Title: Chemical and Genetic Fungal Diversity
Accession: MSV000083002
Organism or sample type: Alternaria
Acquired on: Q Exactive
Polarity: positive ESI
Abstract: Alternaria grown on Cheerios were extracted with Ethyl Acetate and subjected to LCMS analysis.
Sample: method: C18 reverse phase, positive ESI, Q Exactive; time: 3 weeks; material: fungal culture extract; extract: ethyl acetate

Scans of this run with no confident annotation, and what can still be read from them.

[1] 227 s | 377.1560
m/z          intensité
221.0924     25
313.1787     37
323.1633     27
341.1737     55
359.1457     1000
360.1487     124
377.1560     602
Ion C18H26NaO7+, likely [M+Na]+ of C18H26O7; structure open. A better scan would help confirm this. (p = 0.90).
Peaks: 359.1457 C18H24NaO6+ loss of H2O | 377.1560 C18H26NaO7+ (precursor)

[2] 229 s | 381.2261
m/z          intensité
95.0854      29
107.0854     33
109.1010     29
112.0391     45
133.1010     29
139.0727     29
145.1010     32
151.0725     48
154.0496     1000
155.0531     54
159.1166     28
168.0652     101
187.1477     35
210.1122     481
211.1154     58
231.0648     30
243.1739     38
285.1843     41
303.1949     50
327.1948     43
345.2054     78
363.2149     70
Ion formula C21H33O6+; adduct and structure open. A better scan would help confirm this. Much of the strong signal is not assigned to this ion.

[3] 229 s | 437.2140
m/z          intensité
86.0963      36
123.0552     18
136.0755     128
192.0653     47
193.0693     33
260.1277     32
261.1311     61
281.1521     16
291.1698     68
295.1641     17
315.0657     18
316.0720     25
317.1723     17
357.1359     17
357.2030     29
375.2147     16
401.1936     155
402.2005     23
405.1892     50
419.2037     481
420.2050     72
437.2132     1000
Ion C21H34NaO8+, likely [M+Na]+ of C21H34O8; structure open. (p = 0.89).
Peaks: 261.1311 C10H22NaO6+ | 357.2030 C20H30NaO4+ loss of CH4O4 | 419.2037 C21H32NaO7+ loss of H2O | 437.2132 C21H34NaO8+ (precursor)

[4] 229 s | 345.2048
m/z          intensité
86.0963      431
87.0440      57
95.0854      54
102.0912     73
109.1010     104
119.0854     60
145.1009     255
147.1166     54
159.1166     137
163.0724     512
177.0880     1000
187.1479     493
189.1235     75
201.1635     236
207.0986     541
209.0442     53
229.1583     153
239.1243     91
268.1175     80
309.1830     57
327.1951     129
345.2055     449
Losses from the precursor: H2O to 327.1951. Fragments with one fitting formula: 159.1166 C12H15+, 147.1166 C11H15+, 145.1009 C11H13+, 119.0854 C9H11+, 109.1010 C8H13+, 102.0912 C5H12NO+, 95.0854 C7H11+, 87.0440 C4H7O2+, 86.0963 C5H12N+. Commonly read as 86.0963 (leucine or isoleucine immonium), though other structures fit.

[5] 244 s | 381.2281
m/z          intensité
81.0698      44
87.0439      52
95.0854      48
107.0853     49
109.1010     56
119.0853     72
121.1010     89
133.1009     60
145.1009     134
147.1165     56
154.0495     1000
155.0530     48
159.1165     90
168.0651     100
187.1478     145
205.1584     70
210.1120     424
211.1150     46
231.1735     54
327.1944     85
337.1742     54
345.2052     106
Ion C21H33O6+, likely [M+H]+ of C21H32O6; structure open. Much of the strong signal is not assigned to this ion.

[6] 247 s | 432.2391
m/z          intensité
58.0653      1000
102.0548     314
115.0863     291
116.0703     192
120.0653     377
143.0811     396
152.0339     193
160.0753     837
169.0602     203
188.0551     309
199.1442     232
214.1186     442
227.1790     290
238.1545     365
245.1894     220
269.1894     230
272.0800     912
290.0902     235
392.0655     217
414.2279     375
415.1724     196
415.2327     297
Losses from the precursor: H2O to 414.2279. Fragments with one fitting formula: 169.0602 C7H9N2O3+, 143.0811 C6H11N2O2+, 120.0653 C4H10NO3+, 116.0703 C5H10NO2+, 115.0863 C5H11N2O+, 102.0548 C4H8NO2+, 58.0653 C3H8N+.

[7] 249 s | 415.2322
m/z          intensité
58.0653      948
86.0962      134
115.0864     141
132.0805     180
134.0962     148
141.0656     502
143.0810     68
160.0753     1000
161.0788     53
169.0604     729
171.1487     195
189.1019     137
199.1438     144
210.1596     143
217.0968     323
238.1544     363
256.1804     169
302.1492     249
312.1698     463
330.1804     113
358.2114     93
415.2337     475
[M+H]+ of C22H30N4O4; a weak lead is Tentoxin, CC(C)CC1NC(=O)C(C)N(C)C(=O)CNC(=O)C(=Cc2ccccc2)N(C)C1=O or something close to it. Likely class: Carboxylic acids and derivatives. (p = 0.67).
Peaks: 58.0653 C3H8N+ | 86.0962 C5H12N+ | 115.0864 C5H11N2O+ | 132.0805 C9H10N+ | 134.0962 C9H12N+ | 141.0656 C6H9N2O2+ | 143.0810 C6H11N2O2+ | 160.0753 C10H10NO+ | 169.0604 C7H9N2O3+ | 171.1487 C9H19N2O+ | 189.1019 C11H13N2O+ | 199.1438 C10H19N2O2+ | 210.1596 C11H20N3O+ | 217.0968 C12H13N2O2+ | 238.1544 C12H20N3O2+ | 256.1804 C16H22N3+ | 302.1492 C16H20N3O3+ | 312.1698 C18H22N3O2+ | 330.1804 C18H24N3O3+ loss of C4H7NO | 358.2114 C20H28N3O3+ loss of C2H3NO | 415.2337 C22H31N4O4+ (precursor)
Ranked candidates for C22H30N4O4 [M+H]+: Tentoxin, CC(C)CC1NC(=O)C(C)N(C)C(=O)CNC(=O)C(=Cc2ccccc2)N(C)C1=O: 0.67 | other: 0.33

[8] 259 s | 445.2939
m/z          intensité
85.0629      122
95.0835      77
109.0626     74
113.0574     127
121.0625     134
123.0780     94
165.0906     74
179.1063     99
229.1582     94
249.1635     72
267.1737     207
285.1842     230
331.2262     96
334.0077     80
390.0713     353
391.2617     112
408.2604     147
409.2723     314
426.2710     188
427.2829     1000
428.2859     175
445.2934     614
Ion C27H41O5+, likely [M+H]+ of C27H40O5; structure open. (p = 0.78).
Peaks: 165.0906 C10H13O2+ | 179.1063 C11H15O2+ | 229.1582 C16H21O+ | 267.1737 C19H23O+ | 285.1842 C19H25O2+ | 331.2262 C21H31O3+ | 391.2617 C27H35O2+ loss of 3 H2O | 409.2723 C27H37O3+ loss of 2 H2O | 427.2829 C27H39O4+ loss of H2O | 445.2934 C27H41O5+ (precursor)

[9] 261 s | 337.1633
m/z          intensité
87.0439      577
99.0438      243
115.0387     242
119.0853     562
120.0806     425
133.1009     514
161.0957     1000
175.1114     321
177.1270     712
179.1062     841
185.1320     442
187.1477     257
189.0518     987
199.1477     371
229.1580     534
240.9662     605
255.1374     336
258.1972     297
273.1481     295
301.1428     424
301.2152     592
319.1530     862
Losses from the precursor: H2O to 319.1530, 2 H2O to 301.1428, CH2O2 + H2O to 273.1481, C6H10O5 to 175.1114. Fragments with one fitting formula: 133.1009 C10H13+, 120.0806 C8H10N+, 119.0853 C9H11+, 115.0387 C5H7O3+, 99.0438 C5H7O2+, 87.0439 C4H7O2+. Commonly read as 120.0806 (phenylalanine immonium), though other structures fit.

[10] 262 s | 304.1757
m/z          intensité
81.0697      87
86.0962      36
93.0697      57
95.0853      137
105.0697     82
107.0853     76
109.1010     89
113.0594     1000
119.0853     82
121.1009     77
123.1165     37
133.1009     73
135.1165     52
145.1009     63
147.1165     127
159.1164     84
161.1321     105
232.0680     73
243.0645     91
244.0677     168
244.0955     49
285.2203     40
Best ion formula, uncertain: C14H26NO6+. A better scan would help confirm this. (p = 0.62).
Peaks: 81.0697 C6H9+ | 93.0697 C7H9+ | 95.0853 C7H11+ | 105.0697 C8H9+ | 107.0853 C8H11+ | 109.1010 C8H13+ | 113.0594 C6H9O2+ | 119.0853 C9H11+ | 121.1009 C9H13+ | 133.1009 C10H13+ | 135.1165 C10H15+ | 145.1009 C11H13+ | 147.1165 C11H15+ | 159.1164 C12H15+ | 161.1321 C12H17+

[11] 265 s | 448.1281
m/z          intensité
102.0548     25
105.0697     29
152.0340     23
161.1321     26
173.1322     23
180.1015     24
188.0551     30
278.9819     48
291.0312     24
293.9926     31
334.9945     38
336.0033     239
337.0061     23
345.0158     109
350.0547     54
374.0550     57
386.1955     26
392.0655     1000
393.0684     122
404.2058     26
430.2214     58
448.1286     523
Likely metal adduct ion. (p = 0.50)

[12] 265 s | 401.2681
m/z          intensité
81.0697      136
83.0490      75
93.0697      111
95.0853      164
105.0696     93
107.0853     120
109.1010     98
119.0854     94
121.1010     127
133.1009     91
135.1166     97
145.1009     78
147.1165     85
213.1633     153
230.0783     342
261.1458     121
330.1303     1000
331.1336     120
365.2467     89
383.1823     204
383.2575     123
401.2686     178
Ion formula C25H37O4+; adduct and structure open.

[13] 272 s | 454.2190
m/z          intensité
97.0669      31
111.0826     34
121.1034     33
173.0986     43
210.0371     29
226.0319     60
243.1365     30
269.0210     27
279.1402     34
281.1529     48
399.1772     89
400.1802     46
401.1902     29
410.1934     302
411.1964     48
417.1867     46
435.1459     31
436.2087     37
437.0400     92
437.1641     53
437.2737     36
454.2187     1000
Best ion formula, uncertain: C24H33NNaO6+. (p = 0.83).
Peaks: 210.0371 C7H9NNaO5+ | 226.0319 C7H9NNaO6+ | 243.1365 C16H19O2+ | 281.1529 C19H21O2+ | 399.1772 C21H28NaO6+ loss of C3H5N | 410.1934 C22H29NNaO5+ loss of C2H4O | 436.2087 C24H31NNaO5+ loss of H2O | 454.2187 C24H33NNaO6+ (precursor)
Ranked candidates for C24H33NO6 [M+Na]+: CC(=CCC1=C(O)C(NC(CO)C(=O)O)=CC(=O)C1=O)CCC1(C)CCC=C(C)C1C: 0.11 | C=C1C(C)CCCC1(C)CCC(C)=CCC1=C(O)C(NC(CO)C(=O)O)=CC(=O)C1=O: 0.05 | other: 0.84

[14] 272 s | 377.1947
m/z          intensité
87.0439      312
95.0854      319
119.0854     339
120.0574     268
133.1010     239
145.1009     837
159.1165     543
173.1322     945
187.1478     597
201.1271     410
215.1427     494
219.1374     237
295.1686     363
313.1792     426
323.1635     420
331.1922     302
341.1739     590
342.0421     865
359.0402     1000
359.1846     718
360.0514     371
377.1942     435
Ion C21H29O6+, likely [M+H]+ of C21H28O6; structure open. A better scan would help confirm this. (p = 0.86).
Peaks: 87.0439 C4H7O2+ | 95.0854 C7H11+ | 119.0854 C9H11+ | 120.0574 C8H8O+• | 133.1010 C10H13+ | 145.1009 C11H13+ | 159.1165 C12H15+ | 173.1322 C13H17+ | 187.1478 C14H19+ | 201.1271 C14H17O+ | 215.1427 C15H19O+ | 219.1374 C14H19O2+ | 295.1686 C20H23O2+ loss of CH6O4 | 313.1792 C20H25O3+ loss of CH2O2 + H2O | 323.1635 C21H23O3+ loss of 3 H2O | 341.1739 C21H25O4+ loss of 2 H2O | 359.1846 C21H27O5+ loss of H2O | 377.1942 C21H29O6+ (precursor)

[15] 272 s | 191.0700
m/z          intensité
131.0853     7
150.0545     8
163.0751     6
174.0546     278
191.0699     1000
Best ion formula, uncertain: C11H11O3+. A better scan would help confirm this.

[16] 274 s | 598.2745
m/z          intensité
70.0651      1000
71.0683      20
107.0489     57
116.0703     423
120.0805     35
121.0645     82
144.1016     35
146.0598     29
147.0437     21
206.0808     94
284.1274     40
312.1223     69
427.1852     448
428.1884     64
Fragments with one fitting formula: 121.0645 C8H9O+, 116.0703 C5H10NO2+, 107.0489 C7H7O+, 70.0651 C4H8N+. Commonly read as 70.0651 (proline immonium), though other structures fit. Ranked ion formulas (unconfirmed): C31H40N3O9+, score 0.27.

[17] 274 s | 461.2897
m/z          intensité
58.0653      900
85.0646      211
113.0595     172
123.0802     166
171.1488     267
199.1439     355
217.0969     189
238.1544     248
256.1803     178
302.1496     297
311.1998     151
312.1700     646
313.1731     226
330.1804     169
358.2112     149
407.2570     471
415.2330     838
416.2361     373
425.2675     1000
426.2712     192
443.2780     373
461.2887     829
Ion C27H41O6+, likely [M+H]+ of C27H40O6; structure open.

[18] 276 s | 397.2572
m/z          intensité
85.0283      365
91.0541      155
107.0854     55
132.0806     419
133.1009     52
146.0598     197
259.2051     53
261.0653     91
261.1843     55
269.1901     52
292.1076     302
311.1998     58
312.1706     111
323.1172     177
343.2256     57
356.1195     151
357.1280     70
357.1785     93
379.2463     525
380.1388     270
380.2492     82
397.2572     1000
Best ion formula, uncertain: C22H37O6+.

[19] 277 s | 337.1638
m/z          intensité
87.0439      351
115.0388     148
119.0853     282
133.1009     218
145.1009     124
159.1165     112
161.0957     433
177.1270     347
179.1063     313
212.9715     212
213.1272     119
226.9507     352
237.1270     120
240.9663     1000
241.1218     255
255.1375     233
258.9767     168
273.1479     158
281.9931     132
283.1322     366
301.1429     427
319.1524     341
Ion C18H25O6+, likely [M+H]+ of C18H24O6; structure open. (p = 0.74).
Peaks: 87.0439 C4H7O2+ | 115.0388 C5H7O3+ | 119.0853 C9H11+ | 133.1009 C10H13+ | 145.1009 C11H13+ | 159.1165 C12H15+ | 161.0957 C11H13O+ | 177.1270 C12H17O+ | 179.1063 C11H15O2+ | 213.1272 C15H17O+ | 237.1270 C17H17O+ | 241.1218 C16H17O2+ loss of C2H8O4 | 255.1375 C17H19O2+ loss of CH6O4 | 273.1479 C17H21O3+ loss of CH2O2 + H2O | 283.1322 C18H19O3+ loss of 3 H2O | 301.1429 C18H21O4+ loss of 2 H2O | 319.1524 C18H23O5+ loss of H2O
Ranked candidates for C18H24O6 [M+H]+: Dihydrotetrodecamycin, CC1OC(=O)C2=C1OC1C(O)C3(O)CCCCC3C(C)(C2=O)C1C: 0.05 | CC(CCC(=O)O)C1=CCC2(C)OC3=C(CC12)C(=O)C(O)CC3O (in silico): 0.03 | other: 0.92

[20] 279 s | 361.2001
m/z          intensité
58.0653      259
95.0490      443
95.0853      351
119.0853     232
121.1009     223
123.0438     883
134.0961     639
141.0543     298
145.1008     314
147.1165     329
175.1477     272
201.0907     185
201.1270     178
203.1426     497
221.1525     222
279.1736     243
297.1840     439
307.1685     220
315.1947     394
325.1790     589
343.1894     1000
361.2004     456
Ion C21H29O5+, likely [M+H]+ of C21H28O5; structure open. Likely class: Prenol lipids. (p = 0.89).
Peaks: 95.0490 C6H7O+ | 95.0853 C7H11+ | 119.0853 C9H11+ | 121.1009 C9H13+ | 123.0438 C7H7O2+ | 141.0543 C7H9O3+ | 145.1008 C11H13+ | 147.1165 C11H15+ | 175.1477 C13H19+ | 201.0907 C13H13O2+ | 201.1270 C14H17O+ | 203.1426 C14H19O+ | 221.1525 C14H21O2+ | 279.1736 C20H23O+ loss of CH6O4 | 297.1840 C20H25O2+ loss of CH2O2 + H2O | 307.1685 C21H23O2+ loss of 3 H2O | 315.1947 C20H27O3+ loss of CH2O2 | 325.1790 C21H25O3+ loss of 2 H2O | 343.1894 C21H27O4+ loss of H2O | 361.2004 C21H29O5+ (precursor)

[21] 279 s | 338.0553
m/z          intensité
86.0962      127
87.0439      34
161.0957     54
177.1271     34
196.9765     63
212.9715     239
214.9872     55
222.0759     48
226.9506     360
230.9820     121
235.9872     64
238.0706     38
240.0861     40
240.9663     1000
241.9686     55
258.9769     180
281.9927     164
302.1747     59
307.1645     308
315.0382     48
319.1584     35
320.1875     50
Likely inorganic or metal-containing ion. A better scan would help confirm this. (p = 0.78)

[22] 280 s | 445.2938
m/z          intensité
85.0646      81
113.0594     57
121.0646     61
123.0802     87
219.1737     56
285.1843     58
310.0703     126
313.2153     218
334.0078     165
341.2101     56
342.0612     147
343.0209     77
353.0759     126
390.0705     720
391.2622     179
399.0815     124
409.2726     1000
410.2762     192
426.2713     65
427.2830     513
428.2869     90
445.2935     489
Ion C27H41O5+, likely [M+H]+ of C27H40O5; structure open. (p = 0.79).
Peaks: 85.0646 C5H9O+ | 113.0594 C6H9O2+ | 121.0646 C8H9O+ | 123.0802 C8H11O+ | 219.1737 C15H23O+ | 285.1843 C19H25O2+ | 313.2153 C21H29O2+ | 341.2101 C22H29O3+ | 391.2622 C27H35O2+ loss of 3 H2O | 409.2726 C27H37O3+ loss of 2 H2O | 427.2830 C27H39O4+ loss of H2O | 445.2935 C27H41O5+ (precursor)
